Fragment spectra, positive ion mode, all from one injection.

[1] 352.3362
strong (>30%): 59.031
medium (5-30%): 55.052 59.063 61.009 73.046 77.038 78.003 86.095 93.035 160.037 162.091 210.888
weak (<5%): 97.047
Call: Low-mass fragments fit 86.095 C5H12N+, 77.038 C6H5+. Formula: undetermined. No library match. RT = 1163 s

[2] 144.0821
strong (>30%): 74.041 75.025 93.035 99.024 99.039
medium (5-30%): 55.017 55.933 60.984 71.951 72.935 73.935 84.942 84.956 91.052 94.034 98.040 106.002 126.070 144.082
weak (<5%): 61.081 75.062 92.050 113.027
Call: Mass differences fit C2H7N to 99.024, C2H6O to 98.040. Formula: undetermined. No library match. RT = 1163 s

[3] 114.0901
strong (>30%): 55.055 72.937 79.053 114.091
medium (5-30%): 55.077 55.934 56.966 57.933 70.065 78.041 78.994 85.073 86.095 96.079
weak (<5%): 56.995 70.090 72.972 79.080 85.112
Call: Ion C6H12NO+, likely [M+H]+ of C6H11NO; structure open. RT = 1166 s

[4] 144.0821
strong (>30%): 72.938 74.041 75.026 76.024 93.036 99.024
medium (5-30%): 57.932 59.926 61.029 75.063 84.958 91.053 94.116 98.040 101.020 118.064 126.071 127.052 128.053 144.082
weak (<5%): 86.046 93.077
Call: Mass differences fit H2O to 126.071, C2H7N to 99.024, C2H6O to 98.040. Formula: undetermined. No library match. RT = 1167 s

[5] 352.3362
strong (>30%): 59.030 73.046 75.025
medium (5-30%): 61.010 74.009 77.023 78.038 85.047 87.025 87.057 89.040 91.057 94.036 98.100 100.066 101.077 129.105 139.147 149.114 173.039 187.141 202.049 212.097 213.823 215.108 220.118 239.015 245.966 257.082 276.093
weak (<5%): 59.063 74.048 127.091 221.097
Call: Low-mass fragments fit 139.147 C10H19+, 77.023 C2H5O3+. Formula: undetermined. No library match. RT = 1168 s

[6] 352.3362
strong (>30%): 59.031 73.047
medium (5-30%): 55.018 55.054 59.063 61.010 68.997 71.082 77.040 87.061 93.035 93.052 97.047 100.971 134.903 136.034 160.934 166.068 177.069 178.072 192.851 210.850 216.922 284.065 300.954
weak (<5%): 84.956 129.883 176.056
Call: Low-mass fragments fit 55.054 C4H7+, 55.018 C3H3O+. Formula: undetermined. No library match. RT = 1169 s

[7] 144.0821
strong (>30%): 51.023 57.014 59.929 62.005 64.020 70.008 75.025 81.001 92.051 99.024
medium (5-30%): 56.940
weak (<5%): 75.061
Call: Mass differences fit C2H7N to 99.024. Low-mass fragments fit 51.023 C4H3+. Formula: undetermined. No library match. RT = 1173 s

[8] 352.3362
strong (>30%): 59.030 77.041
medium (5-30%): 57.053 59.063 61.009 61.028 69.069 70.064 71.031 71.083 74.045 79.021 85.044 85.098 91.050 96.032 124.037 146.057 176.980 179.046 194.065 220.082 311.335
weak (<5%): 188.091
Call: Low-mass fragments fit 70.064 C4H8N+, 69.069 C5H9+, 61.028 C2H5O2+. Formula: undetermined. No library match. RT = 1174 s

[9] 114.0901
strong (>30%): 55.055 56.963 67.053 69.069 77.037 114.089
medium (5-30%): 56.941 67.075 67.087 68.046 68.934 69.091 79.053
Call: Mass differences fit H2O + NH3 to 79.053, CH3NO to 69.069. Ranked ion formulas (unconfirmed): C6H12NO+ 0.56. Under C6H12NO+: peaks explained: 79.053 C6H7+, 69.069 C5H9+, 67.053 C5H7+, 55.055 C4H7+. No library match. RT = 1176 s

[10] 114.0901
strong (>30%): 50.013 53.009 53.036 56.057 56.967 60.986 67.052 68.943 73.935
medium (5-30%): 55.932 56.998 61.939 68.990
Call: Ion formula probably C6H12NO+. Some main peaks are unassigned, so the spectrum may be mixed. RT = 1177 s

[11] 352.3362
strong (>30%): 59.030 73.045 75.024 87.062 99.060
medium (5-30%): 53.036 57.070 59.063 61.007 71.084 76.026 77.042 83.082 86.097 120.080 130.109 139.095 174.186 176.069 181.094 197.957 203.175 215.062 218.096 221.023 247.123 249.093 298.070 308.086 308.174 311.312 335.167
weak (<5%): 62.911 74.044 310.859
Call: Low-mass fragments fit 120.080 C8H10N+, 57.070 C4H9+. Formula: undetermined. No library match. RT = 1177 s

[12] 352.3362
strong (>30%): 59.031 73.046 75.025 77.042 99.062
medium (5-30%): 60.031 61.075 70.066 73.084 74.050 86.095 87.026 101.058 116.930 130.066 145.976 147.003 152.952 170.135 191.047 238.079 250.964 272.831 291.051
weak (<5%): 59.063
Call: Low-mass fragments fit 86.095 C5H12N+, 70.066 C4H8N+, 61.075 C2H9N2+. Formula: undetermined. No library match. RT = 1178 s

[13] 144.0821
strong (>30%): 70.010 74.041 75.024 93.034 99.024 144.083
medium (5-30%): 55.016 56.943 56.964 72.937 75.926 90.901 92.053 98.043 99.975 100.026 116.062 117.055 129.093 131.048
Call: Mass differences fit C2H7N to 99.024. Formula: undetermined. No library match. RT = 1179 s

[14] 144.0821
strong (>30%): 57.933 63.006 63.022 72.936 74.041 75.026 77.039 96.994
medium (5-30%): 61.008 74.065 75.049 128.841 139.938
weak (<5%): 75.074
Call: Low-mass fragments fit 77.039 C6H5+. Formula: undetermined. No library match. RT = 1179 s

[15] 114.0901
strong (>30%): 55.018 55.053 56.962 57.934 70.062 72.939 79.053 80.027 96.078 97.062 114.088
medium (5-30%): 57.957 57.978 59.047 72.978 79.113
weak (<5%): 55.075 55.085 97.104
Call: The ion is C6H12NO+. A better scan would help confirm this. RT = 1181 s

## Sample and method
Organism or sample type: Brachypodium distachyon and Pseudomonas fluorescens
MS platform: 6520 Quadrupole Time-of-Flight LC/MS
This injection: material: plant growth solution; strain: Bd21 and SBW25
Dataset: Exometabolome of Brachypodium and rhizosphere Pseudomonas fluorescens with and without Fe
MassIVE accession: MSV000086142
